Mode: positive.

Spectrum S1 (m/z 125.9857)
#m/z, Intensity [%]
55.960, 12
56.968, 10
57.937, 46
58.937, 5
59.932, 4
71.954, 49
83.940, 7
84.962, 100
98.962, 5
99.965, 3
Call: Likely inorganic or metal-containing ion. Retention 2403 s.

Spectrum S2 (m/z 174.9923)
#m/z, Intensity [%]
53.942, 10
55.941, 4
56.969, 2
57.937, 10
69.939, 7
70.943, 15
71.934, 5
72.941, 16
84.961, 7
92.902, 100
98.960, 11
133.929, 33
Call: Likely inorganic or metal-containing ion. Retention 2435 s.

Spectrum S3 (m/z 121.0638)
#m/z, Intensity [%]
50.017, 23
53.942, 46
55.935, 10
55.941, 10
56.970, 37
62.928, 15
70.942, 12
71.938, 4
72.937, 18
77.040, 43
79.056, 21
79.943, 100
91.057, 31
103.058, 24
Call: Tentative composition C8H9O+. This spectrum alone may not be enough to confirm it. Some main peaks are unassigned, so the spectrum may be mixed. Retention 2423 s.

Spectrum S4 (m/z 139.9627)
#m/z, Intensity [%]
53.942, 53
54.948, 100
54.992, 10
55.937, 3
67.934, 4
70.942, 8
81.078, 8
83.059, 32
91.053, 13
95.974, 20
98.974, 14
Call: Likely inorganic or metal-containing ion. Retention 2422 s.

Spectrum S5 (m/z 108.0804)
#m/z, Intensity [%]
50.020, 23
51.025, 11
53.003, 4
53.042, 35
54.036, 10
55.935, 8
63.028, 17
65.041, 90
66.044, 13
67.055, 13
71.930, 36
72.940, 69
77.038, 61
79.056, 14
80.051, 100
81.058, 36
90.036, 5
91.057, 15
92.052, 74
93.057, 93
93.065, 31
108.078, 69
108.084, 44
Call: Tentative composition C7H10N+. This spectrum alone may not be enough to confirm it. Retention 2420 s.

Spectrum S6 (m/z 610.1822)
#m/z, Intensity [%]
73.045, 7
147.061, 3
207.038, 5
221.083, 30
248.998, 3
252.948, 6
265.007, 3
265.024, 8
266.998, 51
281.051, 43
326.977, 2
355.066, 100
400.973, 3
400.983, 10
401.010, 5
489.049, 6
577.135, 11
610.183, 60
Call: Likely siloxane background ion. Retention 2425 s.

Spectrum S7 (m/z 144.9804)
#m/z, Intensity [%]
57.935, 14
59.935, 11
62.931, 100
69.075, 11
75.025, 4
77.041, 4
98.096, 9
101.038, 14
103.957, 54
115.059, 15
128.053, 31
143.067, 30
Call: No confident formula. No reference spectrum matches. Retention 2395 s.

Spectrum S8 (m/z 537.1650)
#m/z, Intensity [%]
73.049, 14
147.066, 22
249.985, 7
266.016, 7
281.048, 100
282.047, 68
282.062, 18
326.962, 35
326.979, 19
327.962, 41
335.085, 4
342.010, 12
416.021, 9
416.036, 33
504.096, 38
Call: Likely siloxane background ion. Retention 2428 s.

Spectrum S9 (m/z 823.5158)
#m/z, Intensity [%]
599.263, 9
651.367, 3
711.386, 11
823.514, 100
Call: [M+H]+ of C48H66N6O6, probably Ethylhexyl triazone, CCCCC(CC)COC(=O)c1ccc(Nc2nc(Nc3ccc(C(=O)OCC(CC)CCCC)cc3)nc(Nc3ccc(C(=O)OCC(CC)CCCC)cc3)n2)cc1. Retention 2394 s.
Peak assignments: 823.514 C48H67N6O6+ precursor | 711.386 C40H51N6O6+ loss of C8H16 | 599.263 C32H35N6O6+

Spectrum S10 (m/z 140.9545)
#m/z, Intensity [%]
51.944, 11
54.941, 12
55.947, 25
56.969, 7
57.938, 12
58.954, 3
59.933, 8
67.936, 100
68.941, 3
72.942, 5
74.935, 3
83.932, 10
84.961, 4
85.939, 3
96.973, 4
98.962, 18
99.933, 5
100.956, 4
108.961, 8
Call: Likely inorganic or metal-containing ion. Retention 2409 s.

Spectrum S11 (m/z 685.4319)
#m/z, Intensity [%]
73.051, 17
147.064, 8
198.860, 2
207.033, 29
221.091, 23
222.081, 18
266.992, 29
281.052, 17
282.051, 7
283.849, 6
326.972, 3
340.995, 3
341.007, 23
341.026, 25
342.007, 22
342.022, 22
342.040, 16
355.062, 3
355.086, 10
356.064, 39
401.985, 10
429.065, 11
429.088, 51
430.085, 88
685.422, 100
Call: Likely siloxane background ion. Retention 2390 s.

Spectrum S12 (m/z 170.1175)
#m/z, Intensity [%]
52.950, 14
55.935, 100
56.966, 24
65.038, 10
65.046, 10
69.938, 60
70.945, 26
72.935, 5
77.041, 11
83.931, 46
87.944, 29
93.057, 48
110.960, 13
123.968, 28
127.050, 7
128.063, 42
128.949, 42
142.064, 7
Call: Tentative composition C9H16NO2+. Some main peaks are unassigned, so the spectrum may be mixed. Retention 2430 s.

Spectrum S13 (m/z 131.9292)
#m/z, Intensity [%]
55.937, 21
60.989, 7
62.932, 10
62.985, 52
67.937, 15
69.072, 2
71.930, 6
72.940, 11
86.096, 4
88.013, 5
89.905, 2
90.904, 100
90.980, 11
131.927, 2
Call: Likely inorganic or metal-containing ion. Retention 2411 s.

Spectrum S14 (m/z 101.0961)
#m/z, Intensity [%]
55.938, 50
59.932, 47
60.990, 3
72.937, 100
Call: C6H13O+; most likely C6H12O as [M+H]+. No structure assigned. Some main peaks are unassigned, so the spectrum may be mixed. Retention 2423 s.

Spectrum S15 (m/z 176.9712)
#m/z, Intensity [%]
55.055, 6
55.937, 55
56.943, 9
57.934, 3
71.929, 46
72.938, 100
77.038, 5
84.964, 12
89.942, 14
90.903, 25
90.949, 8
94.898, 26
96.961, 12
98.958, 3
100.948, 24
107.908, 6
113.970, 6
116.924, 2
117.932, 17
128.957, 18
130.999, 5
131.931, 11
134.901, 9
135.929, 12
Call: No confident formula. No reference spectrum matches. Retention 2425 s.

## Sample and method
Source given for the study: vinegar
Mass spectrometer: Agilent 5977B,  TripleTOF5600
Material: commercial vinegar
Dataset: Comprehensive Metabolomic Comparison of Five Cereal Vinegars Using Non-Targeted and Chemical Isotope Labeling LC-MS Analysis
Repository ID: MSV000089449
